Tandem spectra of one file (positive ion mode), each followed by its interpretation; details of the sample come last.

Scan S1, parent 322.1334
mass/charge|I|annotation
85.065|11|C5H9O+
127.076|21|C7H11O2+
196.065|28|C7H10N5S+
208.065|18|C8H10N5S+
213.921|10|
219.070|8|C10H11N4S+
222.112|11|C10H14N4O2+•
245.085|44|C12H13N4S+
251.128|10|
256.120|7|C13H14N5O+
262.112|100|C12H16N5S+
265.126|13|C13H19N3OS+•
293.116|13|
322.133|36|C14H20N5O2S+ precursor
Interpretation: Likely formula C14H19N5O2S ([M+H]+, ion C14H20N5O2S+). (p = 0.85). Retention time: 5.6 min.

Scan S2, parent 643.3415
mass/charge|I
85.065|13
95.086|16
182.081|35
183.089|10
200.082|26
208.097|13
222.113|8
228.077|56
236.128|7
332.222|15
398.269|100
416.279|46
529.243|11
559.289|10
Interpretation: Small ions: 95.086 C7H11+, 85.065 C5H9O+. Retention time: 5.6 min.

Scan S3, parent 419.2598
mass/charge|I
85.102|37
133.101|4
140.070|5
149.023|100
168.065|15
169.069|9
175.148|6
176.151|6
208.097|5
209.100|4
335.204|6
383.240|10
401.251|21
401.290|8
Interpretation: Losses from the precursor: H2O to 401.251. Small ions: 85.102 C6H13+. Retention time: 5.6 min.

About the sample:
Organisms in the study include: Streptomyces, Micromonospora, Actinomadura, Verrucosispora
Mass spectrometer: Q Exactive
Extract: ethyl acetate
Method: Q Exactive, C18, positive mode
Material: bacterial culture crude extract
Time: 7 days
Medium: medium A1
Strain: PTE-034
Title: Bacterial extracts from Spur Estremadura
